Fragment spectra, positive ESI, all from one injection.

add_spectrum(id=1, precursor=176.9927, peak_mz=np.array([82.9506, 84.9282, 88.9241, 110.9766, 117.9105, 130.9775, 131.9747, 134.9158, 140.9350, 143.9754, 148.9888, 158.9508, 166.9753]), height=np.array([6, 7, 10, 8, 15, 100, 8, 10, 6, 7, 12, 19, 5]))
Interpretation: Reads as inorganic or metal-containing ion. Confidence 0.65. RT = 91 s

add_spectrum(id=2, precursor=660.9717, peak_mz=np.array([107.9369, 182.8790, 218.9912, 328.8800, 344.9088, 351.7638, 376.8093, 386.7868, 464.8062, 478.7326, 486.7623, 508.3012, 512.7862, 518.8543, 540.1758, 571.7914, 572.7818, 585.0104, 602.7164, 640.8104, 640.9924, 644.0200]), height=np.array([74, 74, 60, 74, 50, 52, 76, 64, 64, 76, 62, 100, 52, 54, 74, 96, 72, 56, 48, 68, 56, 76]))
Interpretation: Reads as inorganic or metal-containing ion. Confidence 0.65. RT = 57 s

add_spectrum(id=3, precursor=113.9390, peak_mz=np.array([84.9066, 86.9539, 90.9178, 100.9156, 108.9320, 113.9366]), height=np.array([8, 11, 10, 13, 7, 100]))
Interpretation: Reads as inorganic or metal-containing ion. Confidence 0.65. RT = 111 s

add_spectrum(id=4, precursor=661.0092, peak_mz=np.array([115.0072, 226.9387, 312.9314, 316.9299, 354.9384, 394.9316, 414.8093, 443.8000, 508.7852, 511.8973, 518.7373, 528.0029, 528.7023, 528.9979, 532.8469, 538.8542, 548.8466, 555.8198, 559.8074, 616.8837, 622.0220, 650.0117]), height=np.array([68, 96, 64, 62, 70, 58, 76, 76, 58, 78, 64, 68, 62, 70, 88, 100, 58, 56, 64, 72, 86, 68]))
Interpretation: Reads as inorganic or metal-containing ion. Confidence 0.65. RT = 125 s

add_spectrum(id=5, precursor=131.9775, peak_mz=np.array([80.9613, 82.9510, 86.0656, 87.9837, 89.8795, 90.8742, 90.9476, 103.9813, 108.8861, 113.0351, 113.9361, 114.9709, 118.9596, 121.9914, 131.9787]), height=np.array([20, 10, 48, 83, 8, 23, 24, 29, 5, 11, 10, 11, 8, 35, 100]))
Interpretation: Reads as inorganic or metal-containing ion. Confidence 0.80. RT = 177 s

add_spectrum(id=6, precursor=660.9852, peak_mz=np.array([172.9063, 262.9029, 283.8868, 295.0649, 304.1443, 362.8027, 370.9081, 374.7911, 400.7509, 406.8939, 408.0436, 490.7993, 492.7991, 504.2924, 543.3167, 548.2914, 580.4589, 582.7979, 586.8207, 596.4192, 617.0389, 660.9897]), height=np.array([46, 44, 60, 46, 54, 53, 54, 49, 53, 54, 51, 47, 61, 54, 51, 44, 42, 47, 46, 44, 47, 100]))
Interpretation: Reads as inorganic or metal-containing ion. Confidence 0.65. RT = 54 s

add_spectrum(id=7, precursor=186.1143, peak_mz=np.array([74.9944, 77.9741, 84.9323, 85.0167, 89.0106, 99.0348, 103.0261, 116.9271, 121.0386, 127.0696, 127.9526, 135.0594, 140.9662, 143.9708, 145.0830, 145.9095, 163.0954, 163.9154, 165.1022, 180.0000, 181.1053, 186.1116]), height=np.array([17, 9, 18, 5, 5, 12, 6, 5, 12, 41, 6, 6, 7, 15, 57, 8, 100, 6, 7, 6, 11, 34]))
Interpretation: Best ion formula, uncertain: C9H16NO3+. A better scan would help confirm this. Much of the strong signal is not assigned to this ion. RT = 227 s

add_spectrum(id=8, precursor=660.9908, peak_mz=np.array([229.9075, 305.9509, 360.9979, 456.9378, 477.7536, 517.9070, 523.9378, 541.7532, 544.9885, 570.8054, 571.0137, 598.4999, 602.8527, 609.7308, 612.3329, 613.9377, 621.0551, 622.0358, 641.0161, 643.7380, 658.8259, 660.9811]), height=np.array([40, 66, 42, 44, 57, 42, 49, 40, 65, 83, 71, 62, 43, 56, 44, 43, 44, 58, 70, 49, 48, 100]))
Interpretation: Reads as inorganic or metal-containing ion. Confidence 0.65. RT = 128 s

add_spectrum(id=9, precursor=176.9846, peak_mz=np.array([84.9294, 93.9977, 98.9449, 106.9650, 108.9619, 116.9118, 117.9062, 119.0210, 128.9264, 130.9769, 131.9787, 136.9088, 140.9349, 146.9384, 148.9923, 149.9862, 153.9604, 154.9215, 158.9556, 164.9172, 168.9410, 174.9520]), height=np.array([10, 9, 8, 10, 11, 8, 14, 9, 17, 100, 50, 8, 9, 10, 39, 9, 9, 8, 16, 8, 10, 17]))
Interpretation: Reads as inorganic or metal-containing ion. Confidence 0.65. RT = 84 s

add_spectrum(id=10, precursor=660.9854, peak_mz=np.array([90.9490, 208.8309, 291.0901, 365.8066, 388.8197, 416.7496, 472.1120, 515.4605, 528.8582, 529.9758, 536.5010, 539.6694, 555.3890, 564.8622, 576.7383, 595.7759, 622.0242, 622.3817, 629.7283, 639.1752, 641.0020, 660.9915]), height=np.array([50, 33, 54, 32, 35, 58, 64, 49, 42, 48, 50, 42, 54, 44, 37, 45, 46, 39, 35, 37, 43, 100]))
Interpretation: Reads as inorganic or metal-containing ion. Confidence 0.65. RT = 86 s

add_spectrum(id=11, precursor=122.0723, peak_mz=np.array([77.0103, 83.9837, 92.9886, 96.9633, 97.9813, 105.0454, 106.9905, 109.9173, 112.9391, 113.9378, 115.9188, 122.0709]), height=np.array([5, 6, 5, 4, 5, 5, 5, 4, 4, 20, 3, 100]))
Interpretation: Reads as inorganic or metal-containing ion. A better scan would help confirm this. Confidence 0.72. RT = 265 s

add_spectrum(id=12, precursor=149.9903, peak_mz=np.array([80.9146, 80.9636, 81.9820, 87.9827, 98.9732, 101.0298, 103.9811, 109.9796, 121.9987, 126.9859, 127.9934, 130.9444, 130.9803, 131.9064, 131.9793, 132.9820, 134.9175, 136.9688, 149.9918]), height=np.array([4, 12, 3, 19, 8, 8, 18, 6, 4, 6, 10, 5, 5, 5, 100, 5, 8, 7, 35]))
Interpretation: Reads as inorganic or metal-containing ion. Confidence 0.80. RT = 50 s

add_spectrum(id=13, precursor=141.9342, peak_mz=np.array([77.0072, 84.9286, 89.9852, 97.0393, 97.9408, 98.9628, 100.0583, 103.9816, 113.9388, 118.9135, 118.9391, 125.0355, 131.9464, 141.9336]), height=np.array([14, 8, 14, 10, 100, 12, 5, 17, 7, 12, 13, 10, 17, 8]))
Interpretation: Reads as inorganic or metal-containing ion. Confidence 0.65. RT = 90 s

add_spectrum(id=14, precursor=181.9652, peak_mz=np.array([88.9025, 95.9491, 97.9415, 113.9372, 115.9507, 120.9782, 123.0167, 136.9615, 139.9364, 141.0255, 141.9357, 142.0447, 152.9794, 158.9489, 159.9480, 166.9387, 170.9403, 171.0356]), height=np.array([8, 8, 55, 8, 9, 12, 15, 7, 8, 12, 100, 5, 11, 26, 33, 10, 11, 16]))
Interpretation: Reads as inorganic or metal-containing ion. Confidence 0.80. RT = 134 s

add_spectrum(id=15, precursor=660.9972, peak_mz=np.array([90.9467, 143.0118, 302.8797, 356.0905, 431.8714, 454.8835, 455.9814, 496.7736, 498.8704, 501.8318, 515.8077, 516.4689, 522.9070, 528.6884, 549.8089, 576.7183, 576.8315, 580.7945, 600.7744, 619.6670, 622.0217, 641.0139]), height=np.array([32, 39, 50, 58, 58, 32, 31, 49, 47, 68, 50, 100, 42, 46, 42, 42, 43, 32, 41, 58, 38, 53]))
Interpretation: Reads as inorganic or metal-containing ion. Confidence 0.65. RT = 74 s

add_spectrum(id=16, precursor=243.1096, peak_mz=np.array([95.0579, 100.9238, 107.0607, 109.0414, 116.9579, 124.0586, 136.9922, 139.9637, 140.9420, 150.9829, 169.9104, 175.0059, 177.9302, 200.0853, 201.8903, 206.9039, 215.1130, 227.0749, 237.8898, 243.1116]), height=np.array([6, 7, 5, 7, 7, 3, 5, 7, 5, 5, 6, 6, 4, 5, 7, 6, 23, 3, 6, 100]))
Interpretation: Neutral losses: CO to 215.1130. Low-mass fragments fit 107.0607 C6H7N2+. RT = 44 s

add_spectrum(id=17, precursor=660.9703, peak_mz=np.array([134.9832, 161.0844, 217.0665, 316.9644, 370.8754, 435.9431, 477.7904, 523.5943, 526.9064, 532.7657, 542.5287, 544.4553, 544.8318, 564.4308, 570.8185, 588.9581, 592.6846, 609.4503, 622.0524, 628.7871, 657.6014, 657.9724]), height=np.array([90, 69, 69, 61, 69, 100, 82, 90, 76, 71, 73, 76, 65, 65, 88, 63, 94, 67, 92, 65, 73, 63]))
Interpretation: Reads as inorganic or metal-containing ion. Confidence 0.65. RT = 149 s

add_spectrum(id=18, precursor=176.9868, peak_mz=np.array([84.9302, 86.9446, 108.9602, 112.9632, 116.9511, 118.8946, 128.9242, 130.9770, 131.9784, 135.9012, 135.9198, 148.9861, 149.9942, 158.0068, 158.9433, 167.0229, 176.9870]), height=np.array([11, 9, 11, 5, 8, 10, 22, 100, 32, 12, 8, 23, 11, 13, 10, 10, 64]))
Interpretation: Reads as inorganic or metal-containing ion. Confidence 0.65. RT = 121 s

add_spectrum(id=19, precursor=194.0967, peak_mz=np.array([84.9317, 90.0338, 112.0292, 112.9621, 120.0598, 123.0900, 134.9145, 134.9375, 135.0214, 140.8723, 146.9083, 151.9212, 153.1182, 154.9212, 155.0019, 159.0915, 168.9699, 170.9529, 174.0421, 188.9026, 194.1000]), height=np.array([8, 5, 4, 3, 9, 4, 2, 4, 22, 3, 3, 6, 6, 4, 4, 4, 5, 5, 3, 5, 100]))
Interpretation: Neutral losses: C3H9N to 135.0214. Low-mass fragments fit 90.0338 C6H4N+. RT = 138 s

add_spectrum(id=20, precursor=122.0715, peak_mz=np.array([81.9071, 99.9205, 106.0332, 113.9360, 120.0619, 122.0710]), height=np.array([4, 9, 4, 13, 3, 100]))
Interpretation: Best ion formula, uncertain: C6H8N3+. RT = 313 s

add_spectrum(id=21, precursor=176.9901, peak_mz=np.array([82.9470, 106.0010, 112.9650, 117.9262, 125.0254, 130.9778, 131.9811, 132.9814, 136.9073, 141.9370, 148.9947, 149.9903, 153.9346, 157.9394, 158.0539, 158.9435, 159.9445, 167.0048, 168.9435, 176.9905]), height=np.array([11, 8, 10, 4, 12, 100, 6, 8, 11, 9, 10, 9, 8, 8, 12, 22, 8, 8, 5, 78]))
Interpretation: Reads as inorganic or metal-containing ion. Confidence 0.65. RT = 57 s

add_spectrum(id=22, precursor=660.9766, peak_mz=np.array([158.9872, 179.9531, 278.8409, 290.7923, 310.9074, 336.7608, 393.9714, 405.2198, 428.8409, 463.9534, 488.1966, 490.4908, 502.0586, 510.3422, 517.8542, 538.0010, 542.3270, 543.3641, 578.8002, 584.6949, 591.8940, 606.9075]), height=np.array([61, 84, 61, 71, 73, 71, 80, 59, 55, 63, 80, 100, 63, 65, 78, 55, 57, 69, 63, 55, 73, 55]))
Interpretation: Reads as inorganic or metal-containing ion. Confidence 0.65. RT = 119 s

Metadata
Instrument: maXis
Study design: Evaluation of a fecal sampling kit by LC-MS, comparing swab storage solutions of 95% versus 100% ethanol. Kit components (swabs, solutions) and solvents were run as blanks alongside human fecal swab samples.
Run details: run type: blank
Dataset: 20200205 FecalKit LCMS Evaluation
